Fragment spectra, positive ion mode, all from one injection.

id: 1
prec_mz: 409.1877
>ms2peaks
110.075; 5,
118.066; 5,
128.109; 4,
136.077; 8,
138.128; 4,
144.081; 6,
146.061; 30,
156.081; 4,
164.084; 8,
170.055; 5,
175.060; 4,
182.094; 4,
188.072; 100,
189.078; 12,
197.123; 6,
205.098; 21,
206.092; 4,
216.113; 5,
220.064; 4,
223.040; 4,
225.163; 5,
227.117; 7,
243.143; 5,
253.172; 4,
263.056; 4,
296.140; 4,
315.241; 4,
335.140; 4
Ion formula probably C22H25N4O4+. (p = 0.63). Elutes at 15.5 min.
Annotated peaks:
- m/z 118.066 C8H8N+
- m/z 136.077 C8H10NO+
- m/z 138.128 C9H16N+
- m/z 144.081 C10H10N+
- m/z 146.061 C9H8NO+
- m/z 156.081 C11H10N+
- m/z 170.055 C6H8N3O3+
- m/z 175.060 C8H7N4O+
- m/z 188.072 C11H10NO2+
- m/z 205.098 C11H13N2O2+
- m/z 206.092 C10H12N3O2+
- m/z 216.113 C12H14N3O+
- m/z 225.163 C17H21+
- m/z 227.117 C14H15N2O+
- m/z 243.143 C10H19N4O3+
- m/z 253.172 C17H21N2+
- m/z 296.140 C17H18N3O2+
- m/z 335.140 C20H19N2O3+ (C2H6N2O lost)

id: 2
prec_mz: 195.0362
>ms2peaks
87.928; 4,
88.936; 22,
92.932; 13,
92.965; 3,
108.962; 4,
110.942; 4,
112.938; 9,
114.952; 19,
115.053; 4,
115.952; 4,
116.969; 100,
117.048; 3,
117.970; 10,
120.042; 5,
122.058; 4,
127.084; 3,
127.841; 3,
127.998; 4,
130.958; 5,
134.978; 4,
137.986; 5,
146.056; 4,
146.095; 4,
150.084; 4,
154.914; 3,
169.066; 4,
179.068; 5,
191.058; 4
Likely inorganic or metal-containing ion. (p = 0.80). Elutes at 15.5 min.

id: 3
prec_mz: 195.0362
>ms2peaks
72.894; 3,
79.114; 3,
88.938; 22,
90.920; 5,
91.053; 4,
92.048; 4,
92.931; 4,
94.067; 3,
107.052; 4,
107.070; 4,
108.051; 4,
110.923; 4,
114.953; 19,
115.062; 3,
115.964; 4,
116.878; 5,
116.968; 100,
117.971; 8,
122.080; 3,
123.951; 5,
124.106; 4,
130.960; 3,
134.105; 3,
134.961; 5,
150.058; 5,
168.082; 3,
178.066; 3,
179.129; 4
Likely inorganic or metal-containing ion. (p = 0.80). Elutes at 15.6 min.

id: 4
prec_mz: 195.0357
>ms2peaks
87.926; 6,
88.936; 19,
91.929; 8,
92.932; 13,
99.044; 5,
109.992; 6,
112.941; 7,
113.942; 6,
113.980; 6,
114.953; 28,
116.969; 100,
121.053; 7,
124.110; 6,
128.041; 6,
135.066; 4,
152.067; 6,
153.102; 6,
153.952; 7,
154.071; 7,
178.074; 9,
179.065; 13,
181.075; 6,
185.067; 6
Likely inorganic or metal-containing ion. A better scan would help confirm this. (p = 0.77). Elutes at 15.8 min.

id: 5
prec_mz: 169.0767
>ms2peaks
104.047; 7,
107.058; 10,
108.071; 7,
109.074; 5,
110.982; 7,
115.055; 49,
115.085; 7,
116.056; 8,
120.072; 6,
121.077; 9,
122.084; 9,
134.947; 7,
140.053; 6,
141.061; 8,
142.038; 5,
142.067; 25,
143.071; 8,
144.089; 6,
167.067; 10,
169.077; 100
Likely formula C11H8N2 ([M+H]+, ion C11H9N2+). Elutes at 16.3 min.

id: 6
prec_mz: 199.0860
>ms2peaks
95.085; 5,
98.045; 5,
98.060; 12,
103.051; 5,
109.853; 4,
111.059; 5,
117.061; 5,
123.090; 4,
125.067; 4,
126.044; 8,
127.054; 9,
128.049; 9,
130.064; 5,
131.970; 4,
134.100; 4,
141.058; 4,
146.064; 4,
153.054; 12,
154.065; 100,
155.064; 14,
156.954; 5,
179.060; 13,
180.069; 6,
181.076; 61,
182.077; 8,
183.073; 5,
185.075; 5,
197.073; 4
Ion formula probably C12H11N2O+. A better scan would help confirm this. (p = 0.52). Elutes at 16.4 min.
Annotated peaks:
- m/z 127.054 C10H7+ (C2H4N2O lost)
- m/z 128.049 C9H6N+ (C3H5NO lost)
- m/z 130.064 C9H8N+ (C3H3NO lost)
- m/z 154.065 C11H8N+ (CH3NO lost)
- m/z 181.076 C12H9N2+ (H2O lost)

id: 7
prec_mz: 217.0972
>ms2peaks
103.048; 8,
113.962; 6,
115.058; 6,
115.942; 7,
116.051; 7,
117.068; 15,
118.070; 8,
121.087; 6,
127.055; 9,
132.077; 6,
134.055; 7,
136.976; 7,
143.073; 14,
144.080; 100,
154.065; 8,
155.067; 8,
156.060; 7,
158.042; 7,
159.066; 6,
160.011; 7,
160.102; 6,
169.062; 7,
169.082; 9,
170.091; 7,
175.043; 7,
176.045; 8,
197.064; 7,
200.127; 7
Ion formula probably C12H13N2O2+. (p = 0.66). Elutes at 16.9 min.
Annotated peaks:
- m/z 116.051 C8H6N+
- m/z 127.055 C10H7+ (C2H6N2O2 lost)
- m/z 144.080 C10H10N+ (C2H3NO2 lost)
- m/z 154.065 C11H8N+ (CH5NO2 lost)

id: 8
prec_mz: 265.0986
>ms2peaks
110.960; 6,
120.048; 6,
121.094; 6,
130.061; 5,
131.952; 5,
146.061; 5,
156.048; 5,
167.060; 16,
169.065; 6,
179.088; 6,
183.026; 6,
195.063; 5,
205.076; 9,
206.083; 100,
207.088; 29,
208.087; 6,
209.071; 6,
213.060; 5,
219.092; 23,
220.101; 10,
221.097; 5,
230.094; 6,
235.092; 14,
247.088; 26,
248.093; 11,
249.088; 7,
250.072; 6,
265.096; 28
[M+H]+ of C16H12N2O2; best candidate, uncertain: Perlolyrine, OCc1ccc(-c2nccc3c2[nH]c2ccccc23)o1. (p = 0.69). Elutes at 18.0 min.
Annotated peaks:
- m/z 146.061 C9H8NO+
- m/z 167.060 C11H7N2+ (C5H6O2 lost)
- m/z 169.065 C12H9O+ (C4H4N2O lost)
- m/z 205.076 C14H9N2+ (C2H4O2 lost)
- m/z 209.071 C13H9N2O+ (C3H4O lost)
- m/z 219.092 C15H11N2+ (CH2O2 lost)
- m/z 247.088 C16H11N2O+ (H2O lost)
- m/z 265.096 C16H13N2O2+ (precursor)
Ranked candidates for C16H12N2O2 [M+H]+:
- Perlolyrine, OCc1ccc(-c2nccc3c2[nH]c2ccccc23)o1 (69%)
- not listed (31%)

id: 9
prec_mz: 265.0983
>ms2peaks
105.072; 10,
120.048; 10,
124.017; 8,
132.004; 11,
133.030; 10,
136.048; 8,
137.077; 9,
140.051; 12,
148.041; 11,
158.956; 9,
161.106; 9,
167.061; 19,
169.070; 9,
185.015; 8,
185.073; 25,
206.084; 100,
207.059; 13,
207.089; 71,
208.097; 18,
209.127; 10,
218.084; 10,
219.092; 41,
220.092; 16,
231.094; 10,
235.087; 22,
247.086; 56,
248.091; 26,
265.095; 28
Mass differences fit H2O to 247.086, CH2O to 235.087, CH2O2 to 219.092. Elutes at 18.1 min.

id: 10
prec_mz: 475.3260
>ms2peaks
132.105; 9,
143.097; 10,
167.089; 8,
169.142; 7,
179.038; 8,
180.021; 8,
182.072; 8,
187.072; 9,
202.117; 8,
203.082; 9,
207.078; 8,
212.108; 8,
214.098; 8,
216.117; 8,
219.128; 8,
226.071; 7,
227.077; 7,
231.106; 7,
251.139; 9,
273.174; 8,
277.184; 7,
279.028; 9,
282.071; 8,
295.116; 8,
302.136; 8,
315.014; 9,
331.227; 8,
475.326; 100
Likely formula C24H44N4O4 ([M+Na]+, ion C24H44N4NaO4+). This ion alone may not settle the call. (p = 0.73). Elutes at 18.3 min.
Annotated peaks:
- m/z 167.089 C5H12N4NaO+
- m/z 169.142 C6H18N4Na+
- m/z 182.072 C11H8N3+
- m/z 202.117 C6H17N3NaO3+
- m/z 212.108 C14H14NO+
- m/z 214.098 C12H12N3O+
- m/z 231.106 C6H16N4NaO4+
- m/z 302.136 C15H21NNaO4+
- m/z 475.326 C24H44N4NaO4+ (precursor)

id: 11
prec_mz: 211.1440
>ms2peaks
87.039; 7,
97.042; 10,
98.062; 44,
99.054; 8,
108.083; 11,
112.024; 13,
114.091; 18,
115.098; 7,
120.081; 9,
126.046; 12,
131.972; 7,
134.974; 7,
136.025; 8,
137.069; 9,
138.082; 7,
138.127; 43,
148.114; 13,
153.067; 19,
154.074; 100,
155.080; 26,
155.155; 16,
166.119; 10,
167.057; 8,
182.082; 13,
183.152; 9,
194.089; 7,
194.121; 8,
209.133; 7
[M+H]+ of C11H18N2O2; a weak lead is Cyclo(proline-leucine), CC(C)CC1NC(=O)C2CCCN2C1=O or something close to it. Likely class: Carboxylic acids and derivatives. (p = 0.66). Elutes at 18.3 min.
Annotated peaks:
- m/z 98.062 C5H8NO+
- m/z 114.091 C6H12NO+ (C5H7NO lost)
- m/z 120.081 C8H10N+ (C3H9NO2 lost)
- m/z 138.127 C9H16N+ (C2H3NO2 lost)
- m/z 153.067 C7H9N2O2+ (C4H10 lost)
- m/z 155.155 C9H19N2+ (C2O2 lost)
Ranked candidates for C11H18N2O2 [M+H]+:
- Cyclo(proline-leucine), CC(C)CC1NC(=O)C2CCCN2C1=O (66%)
- not listed (34%)

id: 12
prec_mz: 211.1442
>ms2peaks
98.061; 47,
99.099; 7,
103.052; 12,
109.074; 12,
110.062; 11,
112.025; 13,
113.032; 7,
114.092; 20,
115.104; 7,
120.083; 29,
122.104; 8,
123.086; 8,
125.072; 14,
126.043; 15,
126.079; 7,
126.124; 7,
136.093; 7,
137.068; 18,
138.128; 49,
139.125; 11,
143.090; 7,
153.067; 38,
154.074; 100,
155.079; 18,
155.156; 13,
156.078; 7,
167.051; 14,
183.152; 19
[M+H]+ of C11H18N2O2; a weak lead is Cyclo(proline-leucine), CC(C)CC1NC(=O)C2CCCN2C1=O or something close to it. (p = 0.58). Elutes at 18.4 min.
Annotated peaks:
- m/z 98.061 C5H8NO+
- m/z 114.092 C6H12NO+ (C5H7NO lost)
- m/z 125.072 C6H9N2O+ (C5H10O lost)
- m/z 138.128 C9H16N+ (C2H3NO2 lost)
- m/z 153.067 C7H9N2O2+ (C4H10 lost)
- m/z 155.156 C9H19N2+ (C2O2 lost)
Ranked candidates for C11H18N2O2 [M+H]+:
- Cyclo(proline-leucine), CC(C)CC1NC(=O)C2CCCN2C1=O (58%)
- not listed (42%)

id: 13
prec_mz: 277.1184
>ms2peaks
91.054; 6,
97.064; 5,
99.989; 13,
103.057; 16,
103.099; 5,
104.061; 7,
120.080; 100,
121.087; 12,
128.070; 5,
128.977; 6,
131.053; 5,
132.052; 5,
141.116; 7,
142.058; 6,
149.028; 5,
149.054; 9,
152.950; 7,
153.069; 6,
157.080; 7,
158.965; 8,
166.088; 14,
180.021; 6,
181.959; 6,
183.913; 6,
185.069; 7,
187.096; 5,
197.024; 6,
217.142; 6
Ion formula probably C14H17N2O4+. A better scan would help confirm this. (p = 0.69). Elutes at 18.8 min.
Annotated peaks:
- m/z 91.054 C7H7+
- m/z 97.064 C6H9O+
- m/z 120.080 C8H10N+
- m/z 128.070 C6H10NO2+
- m/z 153.069 C12H9+

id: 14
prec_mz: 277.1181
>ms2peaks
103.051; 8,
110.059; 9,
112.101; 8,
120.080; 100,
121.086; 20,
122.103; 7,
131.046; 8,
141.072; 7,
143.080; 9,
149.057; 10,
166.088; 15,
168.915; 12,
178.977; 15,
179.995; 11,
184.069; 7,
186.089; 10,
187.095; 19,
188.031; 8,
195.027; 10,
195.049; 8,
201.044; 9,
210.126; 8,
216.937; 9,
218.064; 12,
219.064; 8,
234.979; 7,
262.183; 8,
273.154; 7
Ion formula probably C14H17N2O4+. A better scan would help confirm this. (p = 0.64). Elutes at 18.8 min.
Annotated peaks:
- m/z 103.051 C3H7N2O2+
- m/z 110.059 C6H8NO+
- m/z 120.080 C8H10N+
- m/z 131.046 C4H7N2O3+
- m/z 141.072 C11H9+
- m/z 143.080 C6H11N2O2+
- m/z 149.057 C4H9N2O4+
- m/z 166.088 C9H12NO2+
- m/z 219.064 C12H11O4+ (C2H6N2 lost)

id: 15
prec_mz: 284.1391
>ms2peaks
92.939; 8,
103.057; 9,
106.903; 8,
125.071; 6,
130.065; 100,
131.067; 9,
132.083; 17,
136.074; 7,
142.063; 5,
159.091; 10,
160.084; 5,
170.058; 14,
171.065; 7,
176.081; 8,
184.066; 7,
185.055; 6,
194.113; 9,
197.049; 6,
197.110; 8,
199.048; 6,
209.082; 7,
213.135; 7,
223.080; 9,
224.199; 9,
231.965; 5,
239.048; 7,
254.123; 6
[M+H]+ of C16H17N3O2; a weak lead is cyclo(L-Trp-L-Pro), O=C1NC(Cc2c[nH]c3ccccc23)C(=O)N2CCCC12 or something close to it. Likely class: Indoles and derivatives. (p = 0.58). Elutes at 20.3 min.
Annotated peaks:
- m/z 125.071 C6H9N2O+
- m/z 130.065 C9H8N+
- m/z 159.091 C10H11N2+
- m/z 176.081 C9H10N3O+
Ranked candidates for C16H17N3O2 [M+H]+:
- cyclo(L-Trp-L-Pro), O=C1NC(Cc2c[nH]c3ccccc23)C(=O)N2CCCC12 (38%)
- not listed (62%)

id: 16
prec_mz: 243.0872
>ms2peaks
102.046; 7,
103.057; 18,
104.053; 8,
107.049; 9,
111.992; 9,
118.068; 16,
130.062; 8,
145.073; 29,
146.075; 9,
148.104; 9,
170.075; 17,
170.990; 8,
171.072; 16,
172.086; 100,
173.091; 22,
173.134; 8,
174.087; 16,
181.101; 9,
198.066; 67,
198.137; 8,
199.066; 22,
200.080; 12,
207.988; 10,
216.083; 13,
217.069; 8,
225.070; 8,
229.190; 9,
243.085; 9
Mass differences fit HNCO to 200.080, CH3NO to 198.066. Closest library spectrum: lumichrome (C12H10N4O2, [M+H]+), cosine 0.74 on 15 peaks; too weak to name it. Elutes at 20.6 min.

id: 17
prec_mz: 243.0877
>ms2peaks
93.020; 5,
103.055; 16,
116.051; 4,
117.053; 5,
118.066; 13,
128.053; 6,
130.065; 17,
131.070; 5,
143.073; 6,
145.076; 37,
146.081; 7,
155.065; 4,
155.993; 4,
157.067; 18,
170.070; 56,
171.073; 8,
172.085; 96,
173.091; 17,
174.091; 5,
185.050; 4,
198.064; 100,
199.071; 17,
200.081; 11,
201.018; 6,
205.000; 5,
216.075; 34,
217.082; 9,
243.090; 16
Mass differences fit HCN to 216.075, HNCO to 200.081, CH3NO to 198.064. Elutes at 20.7 min.

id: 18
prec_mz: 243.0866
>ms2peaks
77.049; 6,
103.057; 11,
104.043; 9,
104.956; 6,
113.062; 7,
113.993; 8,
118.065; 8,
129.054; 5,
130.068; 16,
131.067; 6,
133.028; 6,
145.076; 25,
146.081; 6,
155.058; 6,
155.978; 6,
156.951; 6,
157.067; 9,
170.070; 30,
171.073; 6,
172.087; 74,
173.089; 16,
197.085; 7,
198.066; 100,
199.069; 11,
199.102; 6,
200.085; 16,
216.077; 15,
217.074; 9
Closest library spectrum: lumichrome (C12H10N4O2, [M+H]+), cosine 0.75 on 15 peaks; too weak to name it. Elutes at 20.8 min.

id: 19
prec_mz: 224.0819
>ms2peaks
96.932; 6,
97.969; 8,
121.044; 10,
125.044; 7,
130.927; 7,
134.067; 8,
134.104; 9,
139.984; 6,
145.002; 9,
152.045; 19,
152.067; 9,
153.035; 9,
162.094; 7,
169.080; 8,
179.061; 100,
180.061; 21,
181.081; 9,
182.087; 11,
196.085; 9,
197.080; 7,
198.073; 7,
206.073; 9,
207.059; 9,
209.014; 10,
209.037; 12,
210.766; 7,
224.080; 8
Likely formula C13H9N3O ([M+H]+, ion C13H10N3O+). (p = 0.76). Elutes at 22.5 min.
Annotated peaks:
- m/z 179.061 C12H7N2+ (CH3NO lost)
- m/z 196.085 C12H10N3+ (CO lost)
- m/z 206.073 C13H8N3+ (H2O lost)
- m/z 224.080 C13H10N3O+ (precursor)
Ranked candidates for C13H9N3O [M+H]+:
- phenazine-1-carboxamide, NC(=O)c1cccc2nc3ccccc3nc12 (45%)
- not listed (55%)

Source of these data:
Species: Pseudomonas aeruginosa
Acquired on: maXis
Study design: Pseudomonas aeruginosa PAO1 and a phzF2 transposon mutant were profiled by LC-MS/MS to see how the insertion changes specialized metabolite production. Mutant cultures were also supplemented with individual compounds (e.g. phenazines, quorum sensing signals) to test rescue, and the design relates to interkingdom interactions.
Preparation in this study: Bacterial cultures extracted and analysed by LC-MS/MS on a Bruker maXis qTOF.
Sample: genotype: phzF2 transposon insertion mutant; strain: PAO1 phzF2 transposon mutant
Title: Paeruginosa PAO1 - PhzF2 metabolomics
Repository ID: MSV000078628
